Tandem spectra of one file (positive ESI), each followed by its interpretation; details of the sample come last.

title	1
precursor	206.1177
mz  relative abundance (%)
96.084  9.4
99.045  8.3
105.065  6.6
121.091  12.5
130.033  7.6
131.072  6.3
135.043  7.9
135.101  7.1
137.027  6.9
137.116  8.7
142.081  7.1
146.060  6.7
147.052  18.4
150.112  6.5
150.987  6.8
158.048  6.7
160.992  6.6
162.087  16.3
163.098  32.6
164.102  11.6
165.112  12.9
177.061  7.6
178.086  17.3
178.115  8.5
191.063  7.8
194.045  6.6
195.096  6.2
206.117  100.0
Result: Ion formula probably C12H16NO2+. Retention 116 s.

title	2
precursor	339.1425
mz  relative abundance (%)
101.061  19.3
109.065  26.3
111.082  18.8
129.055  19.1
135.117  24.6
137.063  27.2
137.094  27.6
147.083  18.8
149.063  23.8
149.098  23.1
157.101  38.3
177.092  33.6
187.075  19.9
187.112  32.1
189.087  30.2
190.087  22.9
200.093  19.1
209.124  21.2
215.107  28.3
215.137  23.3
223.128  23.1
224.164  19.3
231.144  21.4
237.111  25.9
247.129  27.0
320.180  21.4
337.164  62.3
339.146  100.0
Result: Low-mass fragments fit 157.101 C12H13+, 135.117 C10H15+, 129.055 C6H9O3+. Retention 181 s.

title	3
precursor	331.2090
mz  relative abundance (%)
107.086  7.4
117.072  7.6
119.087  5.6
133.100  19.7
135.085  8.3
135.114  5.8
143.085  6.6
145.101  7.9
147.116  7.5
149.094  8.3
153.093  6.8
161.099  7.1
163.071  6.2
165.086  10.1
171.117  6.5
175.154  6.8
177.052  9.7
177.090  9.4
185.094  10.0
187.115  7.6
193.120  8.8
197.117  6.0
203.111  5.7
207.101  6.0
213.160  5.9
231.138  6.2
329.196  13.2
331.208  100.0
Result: Low-mass fragments fit 171.117 C13H15+, 147.116 C11H15+, 145.101 C11H13+, 143.085 C11H11+, 133.100 C10H13+, 107.086 C8H11+. Retention 215 s.

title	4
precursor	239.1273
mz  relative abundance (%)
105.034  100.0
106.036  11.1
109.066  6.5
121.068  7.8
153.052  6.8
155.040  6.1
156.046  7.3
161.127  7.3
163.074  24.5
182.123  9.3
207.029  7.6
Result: Ion formula probably C13H19O4+. The call may need more than this one scan. (p = 0.75). Retention 261 s.
Possible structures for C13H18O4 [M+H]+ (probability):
  1-(2-hydroxypropoxy)propan-2-yl benzoate, CC(O)COCC(C)OC(=O)c1ccccc1 0.08
  3-(3-hydroxypropoxy)propyl benzoate, O=C(OCCCOCCCO)c1ccccc1 0.06
  2-(2-hydroxypropoxy)propyl benzoate, CC(O)COC(C)COC(=O)c1ccccc1 0.05
  1-(1-hydroxypropan-2-yloxy)propan-2-yl benzoate, CC(CO)OCC(C)OC(=O)c1ccccc1 0.03
  none of these 0.78
Assigned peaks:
  105.034: C7H5O+

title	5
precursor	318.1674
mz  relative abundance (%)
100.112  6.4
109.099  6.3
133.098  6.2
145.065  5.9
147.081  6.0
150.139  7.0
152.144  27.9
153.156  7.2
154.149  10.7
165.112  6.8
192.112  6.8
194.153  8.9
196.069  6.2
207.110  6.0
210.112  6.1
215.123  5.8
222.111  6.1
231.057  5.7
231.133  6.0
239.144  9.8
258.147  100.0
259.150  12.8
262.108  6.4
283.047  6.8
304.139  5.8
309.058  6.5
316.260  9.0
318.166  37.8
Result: Ion formula probably C16H25NNaO4+. (p = 0.81). Retention 276 s.
Assigned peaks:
  318.166: precursor
  222.111: C12H16NO3+
  210.112: C11H16NO3+
  165.112: C7H17O4+
  152.144: C10H18N+
  147.081: C10H11O+
  145.065: C10H9O+
  100.112: C6H14N+

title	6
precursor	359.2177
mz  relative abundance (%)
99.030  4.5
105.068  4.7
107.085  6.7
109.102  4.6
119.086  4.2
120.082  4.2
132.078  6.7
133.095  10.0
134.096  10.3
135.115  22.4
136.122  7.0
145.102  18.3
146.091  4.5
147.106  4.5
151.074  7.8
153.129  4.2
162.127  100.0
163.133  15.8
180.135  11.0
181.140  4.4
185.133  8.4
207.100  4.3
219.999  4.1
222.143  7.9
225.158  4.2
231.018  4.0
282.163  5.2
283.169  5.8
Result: Ion formula probably C17H31N2O6+. Another ion of the same compound would help confirm this. (p = 0.65). Retention 287 s.
Assigned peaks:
  185.133: C14H17+
  163.133: C8H19O3+
  162.127: C11H16N+
  145.102: C11H13+
  134.096: C9H12N+
  119.086: C9H11+
  107.085: C8H11+

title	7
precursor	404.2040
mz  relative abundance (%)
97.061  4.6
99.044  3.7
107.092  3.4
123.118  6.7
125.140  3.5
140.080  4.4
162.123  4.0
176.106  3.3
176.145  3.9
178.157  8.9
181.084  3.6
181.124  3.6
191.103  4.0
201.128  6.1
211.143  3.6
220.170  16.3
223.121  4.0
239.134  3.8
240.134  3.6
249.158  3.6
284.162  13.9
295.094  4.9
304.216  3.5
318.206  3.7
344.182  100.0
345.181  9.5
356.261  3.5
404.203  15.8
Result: Ion formula probably C20H31NNaO6+. (p = 0.61). Retention 295 s.
Assigned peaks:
  404.203: precursor
  344.182: C18H27NNaO4+
  284.162: C16H23NNaO2+
  220.170: C14H22NO+
  201.128: C14H17O+
  191.103: C10H16NaO2+
  178.157: C10H21NNa+

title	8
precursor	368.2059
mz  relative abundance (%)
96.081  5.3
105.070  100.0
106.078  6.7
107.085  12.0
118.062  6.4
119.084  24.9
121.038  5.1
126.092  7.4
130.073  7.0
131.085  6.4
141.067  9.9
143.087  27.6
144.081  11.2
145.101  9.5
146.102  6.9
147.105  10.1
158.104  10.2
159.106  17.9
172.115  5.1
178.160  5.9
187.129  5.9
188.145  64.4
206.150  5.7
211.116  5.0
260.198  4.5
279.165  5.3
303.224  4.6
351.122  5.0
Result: Ion formula probably C19H30NO6+. Retention 302 s.

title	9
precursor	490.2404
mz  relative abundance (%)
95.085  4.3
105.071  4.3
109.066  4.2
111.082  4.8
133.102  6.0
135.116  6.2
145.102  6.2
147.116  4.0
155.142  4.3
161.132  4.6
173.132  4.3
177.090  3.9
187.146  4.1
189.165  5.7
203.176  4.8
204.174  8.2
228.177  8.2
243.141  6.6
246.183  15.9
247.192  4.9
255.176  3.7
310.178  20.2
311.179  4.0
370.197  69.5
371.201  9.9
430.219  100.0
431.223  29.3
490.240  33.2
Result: Ion formula probably C24H37NNaO8+. (p = 0.74). Retention 308 s.
Assigned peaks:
  490.240: precursor
  430.219: C22H33NNaO6+
  370.197: C20H29NNaO4+
  310.178: C18H25NNaO2+
  246.183: C14H25NNaO+
  204.174: C14H22N+
  173.132: C13H17+
  161.132: C12H17+
  155.142: C10H19O+
  147.116: C11H15+
  135.116: C10H15+
  133.102: C10H13+
  95.085: C7H11+

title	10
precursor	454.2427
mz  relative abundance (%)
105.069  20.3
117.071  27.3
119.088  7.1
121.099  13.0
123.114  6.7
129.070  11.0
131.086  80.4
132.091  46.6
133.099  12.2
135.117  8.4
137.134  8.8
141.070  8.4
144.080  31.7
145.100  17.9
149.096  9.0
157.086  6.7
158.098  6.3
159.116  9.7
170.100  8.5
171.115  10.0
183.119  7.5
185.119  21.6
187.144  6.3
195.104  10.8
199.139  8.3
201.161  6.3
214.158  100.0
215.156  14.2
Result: Ion formula probably C23H36NO8+. A better scan would help confirm this. (p = 0.80). Retention 314 s.
Assigned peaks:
  214.158: C15H20N+
  195.104: C14H13N+•
  159.116: C12H15+
  157.086: C8H13O3+
  149.096: C10H13O+
  141.070: C11H9+
  135.117: C10H15+
  131.086: C10H11+
  129.070: C10H9+
  105.069: C8H9+

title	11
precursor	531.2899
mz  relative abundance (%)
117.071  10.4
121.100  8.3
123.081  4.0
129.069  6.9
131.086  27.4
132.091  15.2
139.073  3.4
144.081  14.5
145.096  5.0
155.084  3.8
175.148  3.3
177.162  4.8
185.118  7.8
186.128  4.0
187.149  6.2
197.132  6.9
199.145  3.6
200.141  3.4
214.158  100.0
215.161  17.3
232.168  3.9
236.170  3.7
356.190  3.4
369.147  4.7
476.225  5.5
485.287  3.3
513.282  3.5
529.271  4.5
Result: Low-mass fragments fit 144.081 C10H10N+, 131.086 C10H11+, 129.069 C10H9+. Retention 316 s.

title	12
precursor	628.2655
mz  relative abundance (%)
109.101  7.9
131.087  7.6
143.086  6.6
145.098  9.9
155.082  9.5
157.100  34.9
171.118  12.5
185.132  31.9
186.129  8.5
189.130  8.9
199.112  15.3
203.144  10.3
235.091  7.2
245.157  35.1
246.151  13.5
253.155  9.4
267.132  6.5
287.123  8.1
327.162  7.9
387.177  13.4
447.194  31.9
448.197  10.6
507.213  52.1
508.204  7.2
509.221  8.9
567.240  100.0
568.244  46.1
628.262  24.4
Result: Low-mass fragments fit 171.118 C13H15+, 143.086 C11H11+, 109.101 C8H13+. Retention 320 s.

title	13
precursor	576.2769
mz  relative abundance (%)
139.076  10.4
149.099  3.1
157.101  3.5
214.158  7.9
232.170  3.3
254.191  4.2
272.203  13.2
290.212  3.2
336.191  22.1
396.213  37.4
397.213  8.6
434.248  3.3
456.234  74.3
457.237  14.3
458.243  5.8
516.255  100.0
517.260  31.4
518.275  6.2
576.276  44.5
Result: Ion formula probably C29H39N5NaO6+. A better scan would help confirm this. (p = 0.78). Retention 321 s.
Assigned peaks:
  576.276: precursor
  516.255: C27H35N5NaO4+
  336.191: C17H26N3O4+
  254.191: C18H24N+
  214.158: C15H20N+
  139.076: C8H11O2+

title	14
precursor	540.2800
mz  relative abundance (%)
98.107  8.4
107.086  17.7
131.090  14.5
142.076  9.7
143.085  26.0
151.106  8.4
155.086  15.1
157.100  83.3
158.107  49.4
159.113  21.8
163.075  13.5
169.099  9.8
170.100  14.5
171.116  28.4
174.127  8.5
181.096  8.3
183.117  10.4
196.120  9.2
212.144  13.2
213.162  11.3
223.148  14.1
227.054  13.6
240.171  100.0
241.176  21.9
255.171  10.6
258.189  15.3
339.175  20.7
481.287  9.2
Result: Ion formula probably C27H42NO10+. A better scan would help confirm this. (p = 0.84). Retention 326 s.
Assigned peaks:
  227.054: C10H11O6+
  223.148: C17H19+
  212.144: C15H18N+
  183.117: C14H15+
  174.127: C12H16N+
  163.075: C10H11O2+
  157.100: C12H13+
  155.086: C12H11+
  143.085: C11H11+
  107.086: C8H11+

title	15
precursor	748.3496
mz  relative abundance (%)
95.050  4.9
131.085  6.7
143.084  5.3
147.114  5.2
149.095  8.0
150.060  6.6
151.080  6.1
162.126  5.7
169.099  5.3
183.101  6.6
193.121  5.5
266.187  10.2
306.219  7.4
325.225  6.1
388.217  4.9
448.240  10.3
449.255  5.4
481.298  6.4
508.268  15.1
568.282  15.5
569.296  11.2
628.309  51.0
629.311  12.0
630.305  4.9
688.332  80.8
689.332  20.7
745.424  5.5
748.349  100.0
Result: Ion formula probably C36H55NNaO14+. (p = 0.60). Retention 341 s.
Assigned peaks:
  748.349: precursor
  508.268: C28H39NNaO6+
  481.298: C23H45O10+
  449.255: C25H37O7+
  448.240: C17H38NO12+
  388.217: C15H34NO10+
  306.219: C20H29NNa+
  266.187: C17H25NNa+
  193.121: C10H18NaO2+
  183.101: C10H15O3+
  149.095: C10H13O+
  131.085: C10H11+
  95.050: C6H7O+

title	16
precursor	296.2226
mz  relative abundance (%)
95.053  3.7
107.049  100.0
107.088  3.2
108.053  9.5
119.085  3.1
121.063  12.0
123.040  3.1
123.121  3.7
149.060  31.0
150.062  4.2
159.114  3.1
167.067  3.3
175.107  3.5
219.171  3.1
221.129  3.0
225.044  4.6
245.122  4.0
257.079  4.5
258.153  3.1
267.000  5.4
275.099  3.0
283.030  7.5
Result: Ion formula probably C17H30NO3+. (p = 0.82). Retention 342 s.
Assigned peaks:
  149.060: C9H9O2+
  107.049: C7H7O+

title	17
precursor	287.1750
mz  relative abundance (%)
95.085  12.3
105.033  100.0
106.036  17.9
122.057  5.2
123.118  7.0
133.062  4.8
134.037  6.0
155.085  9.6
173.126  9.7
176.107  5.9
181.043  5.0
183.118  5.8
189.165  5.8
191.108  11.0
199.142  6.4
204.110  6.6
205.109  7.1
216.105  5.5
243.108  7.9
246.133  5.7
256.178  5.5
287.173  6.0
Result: Likely formula C17H22N2O2 ([M+H]+, ion C17H23N2O2+). (p = 0.87). Retention 349 s.
Assigned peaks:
  287.173: precursor
  189.165: C14H21+
  183.118: C14H15+
  176.107: C11H14NO+
  155.085: C12H11+
  105.033: C7H5O+
  95.085: C7H11+

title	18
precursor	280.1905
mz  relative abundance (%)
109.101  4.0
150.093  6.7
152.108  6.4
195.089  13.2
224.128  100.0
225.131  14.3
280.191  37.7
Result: Likely formula C16H25NO3 ([M+H]+, ion C16H26NO3+). A better scan would help confirm this. (p = 0.91). Retention 360 s.
Possible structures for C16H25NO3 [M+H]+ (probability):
  Axomadol, COc1cccc(C2(O)CC(O)CCC2CN(C)C)c1 0.38
  none of these 0.62
Assigned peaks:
  280.191: precursor
  224.128: C12H18NO3+
  195.089: C10H13NO3+•

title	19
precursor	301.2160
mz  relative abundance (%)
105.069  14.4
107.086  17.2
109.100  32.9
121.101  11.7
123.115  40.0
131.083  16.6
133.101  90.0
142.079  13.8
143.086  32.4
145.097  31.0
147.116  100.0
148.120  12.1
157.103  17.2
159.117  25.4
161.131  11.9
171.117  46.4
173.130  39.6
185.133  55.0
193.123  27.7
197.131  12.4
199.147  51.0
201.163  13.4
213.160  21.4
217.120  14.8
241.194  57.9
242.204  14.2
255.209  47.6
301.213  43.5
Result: Composition C20H29O2+; not identified further. Retention 361 s.

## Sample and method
Organism: Atta texana
Acquired on: maXis
Study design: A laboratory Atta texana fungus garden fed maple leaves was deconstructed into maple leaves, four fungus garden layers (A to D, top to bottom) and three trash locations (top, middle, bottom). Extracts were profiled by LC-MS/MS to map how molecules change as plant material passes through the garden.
Extract: dichloromethane-methanol (2:1)
Method: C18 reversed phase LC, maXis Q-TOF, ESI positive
Setting: fungus garden layer D
Material: fungus garden
Dataset: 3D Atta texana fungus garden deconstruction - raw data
